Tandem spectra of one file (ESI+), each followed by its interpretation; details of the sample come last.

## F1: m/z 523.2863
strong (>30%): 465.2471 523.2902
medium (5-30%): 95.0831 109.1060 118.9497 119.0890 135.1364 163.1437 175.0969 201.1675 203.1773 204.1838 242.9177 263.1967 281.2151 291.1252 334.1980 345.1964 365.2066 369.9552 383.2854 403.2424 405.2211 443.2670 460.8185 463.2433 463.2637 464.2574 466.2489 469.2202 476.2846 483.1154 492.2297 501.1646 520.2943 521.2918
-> Ion formula probably C26H44NaO9+. This scan alone may not settle the call. Eluted at 5.8 min.

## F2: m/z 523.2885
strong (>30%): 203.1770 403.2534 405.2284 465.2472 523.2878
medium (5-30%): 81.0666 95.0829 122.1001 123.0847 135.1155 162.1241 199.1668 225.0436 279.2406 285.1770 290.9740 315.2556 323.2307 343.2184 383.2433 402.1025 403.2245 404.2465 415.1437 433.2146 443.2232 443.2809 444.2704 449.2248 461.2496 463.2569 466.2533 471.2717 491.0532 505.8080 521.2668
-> Ion formula probably C26H44NaO9+. This scan alone may not settle the call. Eluted at 5.9 min.

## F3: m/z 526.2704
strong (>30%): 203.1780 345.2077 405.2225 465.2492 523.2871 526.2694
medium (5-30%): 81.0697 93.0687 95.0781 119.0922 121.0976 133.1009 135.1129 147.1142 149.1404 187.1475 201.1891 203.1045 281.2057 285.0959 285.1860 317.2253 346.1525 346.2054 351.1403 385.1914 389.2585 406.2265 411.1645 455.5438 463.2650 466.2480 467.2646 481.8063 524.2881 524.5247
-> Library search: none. Formula: undetermined. Losses from the precursor: C2H4O2 to 466.2480, C6H12O6 to 346.2054. Fragments with one fitting formula: 149.1404 C5H17N4O+, 133.1009 C10H13+, 81.0697 C6H9+. Eluted at 5.9 min.

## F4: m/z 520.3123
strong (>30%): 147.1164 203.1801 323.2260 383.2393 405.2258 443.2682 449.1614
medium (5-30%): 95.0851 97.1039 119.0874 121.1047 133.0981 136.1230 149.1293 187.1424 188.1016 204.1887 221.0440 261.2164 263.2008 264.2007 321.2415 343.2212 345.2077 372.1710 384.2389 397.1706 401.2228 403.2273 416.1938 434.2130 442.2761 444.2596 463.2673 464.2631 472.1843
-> The ion is C25H46NO10+. This scan alone may not settle the call. Eluted at 5.9 min.

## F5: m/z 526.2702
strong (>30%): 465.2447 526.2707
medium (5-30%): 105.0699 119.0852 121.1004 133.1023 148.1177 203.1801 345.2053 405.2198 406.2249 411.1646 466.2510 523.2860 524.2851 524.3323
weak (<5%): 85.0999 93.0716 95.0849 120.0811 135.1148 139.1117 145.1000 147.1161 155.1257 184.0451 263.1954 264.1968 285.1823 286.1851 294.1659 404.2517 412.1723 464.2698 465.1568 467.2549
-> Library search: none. Formula: undetermined. Fragments with one fitting formula: 147.1161 C11H15+, 145.1000 C11H13+, 139.1117 C9H15O+, 121.1004 C9H13+, 120.0811 C8H10N+, 119.0852 C9H11+, 105.0699 C8H9+, 95.0849 C7H11+. Eluted at 5.9 min.

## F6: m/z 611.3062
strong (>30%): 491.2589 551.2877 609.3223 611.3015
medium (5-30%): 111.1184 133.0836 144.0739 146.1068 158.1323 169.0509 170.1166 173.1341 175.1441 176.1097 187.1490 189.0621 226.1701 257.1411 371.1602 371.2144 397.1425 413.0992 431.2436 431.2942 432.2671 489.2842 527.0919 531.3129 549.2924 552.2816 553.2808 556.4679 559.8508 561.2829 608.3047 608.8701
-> Ion formula probably C29H48NaO12+. This scan alone may not settle the call. Eluted at 5.9 min.

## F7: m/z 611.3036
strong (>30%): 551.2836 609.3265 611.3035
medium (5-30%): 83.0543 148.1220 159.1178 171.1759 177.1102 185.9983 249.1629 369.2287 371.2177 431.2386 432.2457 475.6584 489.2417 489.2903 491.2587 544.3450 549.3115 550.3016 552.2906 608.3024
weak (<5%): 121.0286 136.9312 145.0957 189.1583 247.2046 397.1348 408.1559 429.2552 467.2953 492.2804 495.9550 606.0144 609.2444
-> Ion formula probably C29H48NaO12+. Eluted at 5.9 min.
Peaks: m/z 121.0286 C7H5O2+; m/z 247.2046 C17H27O+; m/z 249.1629 C19H21+; m/z 369.2287 C20H33O6+; m/z 371.2177 C21H32NaO4+; m/z 397.1348 C15H25O12+; m/z 431.2386 C23H36NaO6+; m/z 432.2457 C23H37NaO6+•; m/z 467.2953 C24H44NaO7+; m/z 489.2903 C21H45O12+; m/z 491.2587 C25H40NaO8+; m/z 611.3035 C29H48NaO12+ precursor

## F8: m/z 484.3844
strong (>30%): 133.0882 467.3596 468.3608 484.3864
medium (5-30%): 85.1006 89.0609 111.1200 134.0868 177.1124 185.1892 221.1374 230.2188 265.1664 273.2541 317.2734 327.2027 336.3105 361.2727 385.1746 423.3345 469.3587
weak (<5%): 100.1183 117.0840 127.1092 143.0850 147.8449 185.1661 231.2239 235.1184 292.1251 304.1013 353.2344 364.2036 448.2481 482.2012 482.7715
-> Ion formula probably C24H54NO8+. This scan alone may not settle the call. Eluted at 6.0 min.
Peaks: m/z 85.1006 C6H13+; m/z 177.1124 C8H17O4+; m/z 185.1892 C12H25O+; m/z 221.1374 C10H21O5+; m/z 327.2027 C14H31O8+; m/z 467.3596 C24H51O8+ (loss of NH3); m/z 484.3864 C24H54NO8+ precursor

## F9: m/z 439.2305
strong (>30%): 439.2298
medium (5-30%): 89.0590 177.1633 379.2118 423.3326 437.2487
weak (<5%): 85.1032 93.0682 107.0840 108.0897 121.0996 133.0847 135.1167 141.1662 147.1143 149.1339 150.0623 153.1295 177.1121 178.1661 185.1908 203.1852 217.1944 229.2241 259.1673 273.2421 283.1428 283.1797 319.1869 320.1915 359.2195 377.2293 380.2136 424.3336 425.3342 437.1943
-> C21H36NaO8+; most likely C21H36O8 as [M+Na]+. No structure assigned. Eluted at 6.0 min.

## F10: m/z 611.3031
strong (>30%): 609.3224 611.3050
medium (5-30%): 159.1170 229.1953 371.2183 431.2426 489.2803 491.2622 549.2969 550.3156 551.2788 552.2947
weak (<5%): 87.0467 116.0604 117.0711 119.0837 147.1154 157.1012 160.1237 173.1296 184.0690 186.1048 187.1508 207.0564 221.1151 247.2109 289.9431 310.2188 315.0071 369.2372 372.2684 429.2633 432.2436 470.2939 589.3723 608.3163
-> Ion formula probably C29H48NaO12+. This scan alone may not settle the call. Eluted at 6.0 min.
Peaks: m/z 157.1012 C12H13+; m/z 159.1170 C12H15+; m/z 221.1151 C11H18NaO3+; m/z 229.1953 C17H25+; m/z 369.2372 C22H34NaO3+; m/z 371.2183 C21H32NaO4+; m/z 429.2633 C26H37O5+; m/z 489.2803 C26H42NaO7+; m/z 551.2788 C27H44NaO10+ (loss of C2H4O2); m/z 552.2947 C29H44O10+•; m/z 611.3050 C29H48NaO12+ precursor

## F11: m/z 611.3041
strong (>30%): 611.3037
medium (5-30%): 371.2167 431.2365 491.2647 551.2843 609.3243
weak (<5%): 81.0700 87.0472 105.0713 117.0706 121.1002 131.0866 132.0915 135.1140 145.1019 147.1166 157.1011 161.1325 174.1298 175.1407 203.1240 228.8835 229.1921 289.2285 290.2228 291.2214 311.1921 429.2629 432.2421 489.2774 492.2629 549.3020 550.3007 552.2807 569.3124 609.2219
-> Ion formula probably C29H48NaO12+. This scan alone may not settle the call. Eluted at 6.0 min.
Peaks: m/z 81.0700 C6H9+; m/z 117.0706 C9H9+; m/z 121.1002 C9H13+; m/z 145.1019 C11H13+; m/z 147.1166 C11H15+; m/z 157.1011 C12H13+; m/z 161.1325 C12H17+; m/z 371.2167 C21H32NaO4+; m/z 491.2647 C27H39O8+; m/z 549.3020 C28H46NaO9+ (loss of CH2O3); m/z 611.3037 C29H48NaO12+ precursor

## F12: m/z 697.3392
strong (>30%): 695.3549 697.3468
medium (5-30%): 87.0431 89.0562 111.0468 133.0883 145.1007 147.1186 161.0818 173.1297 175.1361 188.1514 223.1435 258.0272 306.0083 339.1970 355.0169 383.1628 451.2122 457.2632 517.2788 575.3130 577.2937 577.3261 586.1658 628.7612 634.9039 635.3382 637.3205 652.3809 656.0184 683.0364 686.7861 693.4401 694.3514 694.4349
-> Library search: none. Formula: undetermined. Fragments with one fitting formula: 145.1007 C11H13+, 87.0431 C4H7O2+. Eluted at 6.0 min.

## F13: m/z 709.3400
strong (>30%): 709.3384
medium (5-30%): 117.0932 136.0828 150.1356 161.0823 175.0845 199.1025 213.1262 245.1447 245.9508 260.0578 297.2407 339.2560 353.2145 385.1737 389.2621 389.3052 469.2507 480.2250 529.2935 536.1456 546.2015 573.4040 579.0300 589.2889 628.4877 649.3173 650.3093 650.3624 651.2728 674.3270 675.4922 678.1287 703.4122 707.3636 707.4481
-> Ion formula probably C34H54NaO14+. This scan alone may not settle the call. Eluted at 6.0 min.

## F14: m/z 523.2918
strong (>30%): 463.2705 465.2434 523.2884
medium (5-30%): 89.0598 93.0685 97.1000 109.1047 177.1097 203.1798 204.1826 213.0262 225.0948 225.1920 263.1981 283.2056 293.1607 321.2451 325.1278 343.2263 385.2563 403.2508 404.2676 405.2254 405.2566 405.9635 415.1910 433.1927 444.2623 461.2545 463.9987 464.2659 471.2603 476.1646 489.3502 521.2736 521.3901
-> Ion formula probably C28H43O9+. This scan alone may not settle the call. Eluted at 6.0 min.

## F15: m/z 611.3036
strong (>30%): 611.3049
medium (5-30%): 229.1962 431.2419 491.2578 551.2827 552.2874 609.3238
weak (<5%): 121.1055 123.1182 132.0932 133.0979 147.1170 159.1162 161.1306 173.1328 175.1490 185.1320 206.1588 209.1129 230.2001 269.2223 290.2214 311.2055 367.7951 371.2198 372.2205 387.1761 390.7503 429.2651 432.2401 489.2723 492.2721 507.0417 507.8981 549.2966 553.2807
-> Ion formula probably C29H48NaO12+. This scan alone may not settle the call. Eluted at 6.0 min.
Peaks: m/z 147.1170 C11H15+; m/z 159.1162 C12H15+; m/z 173.1328 C13H17+; m/z 185.1320 C14H17+; m/z 311.2055 C14H31O7+; m/z 371.2198 C21H32NaO4+; m/z 387.1761 C20H28NaO6+; m/z 429.2651 C26H37O5+; m/z 431.2419 C23H36NaO6+; m/z 491.2578 C25H40NaO8+; m/z 492.2721 C27H40O8+•; m/z 551.2827 C27H44NaO10+ (loss of C2H4O2); m/z 552.2874 C27H45NaO10+•; m/z 611.3049 C29H48NaO12+ precursor

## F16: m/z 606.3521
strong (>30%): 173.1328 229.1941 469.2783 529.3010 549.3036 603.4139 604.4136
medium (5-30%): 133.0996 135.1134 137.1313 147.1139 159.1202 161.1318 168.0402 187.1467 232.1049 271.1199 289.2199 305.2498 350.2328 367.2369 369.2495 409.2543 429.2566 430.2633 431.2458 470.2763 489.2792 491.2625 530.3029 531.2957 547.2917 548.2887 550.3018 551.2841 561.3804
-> Ion formula probably C29H52NO12+. This scan alone may not settle the call. Eluted at 6.0 min.

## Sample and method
Sample origin: Homo sapiens
MS platform: maXis impact HD
Preparation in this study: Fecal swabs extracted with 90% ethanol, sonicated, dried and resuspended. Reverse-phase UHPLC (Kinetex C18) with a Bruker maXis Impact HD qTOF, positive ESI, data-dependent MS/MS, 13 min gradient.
Extract: 90% ethanol-water
Method: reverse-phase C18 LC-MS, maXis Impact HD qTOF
Material: stool (fecal swab)
Dataset: American Gut Phase 1 - Metabolomics
Accession: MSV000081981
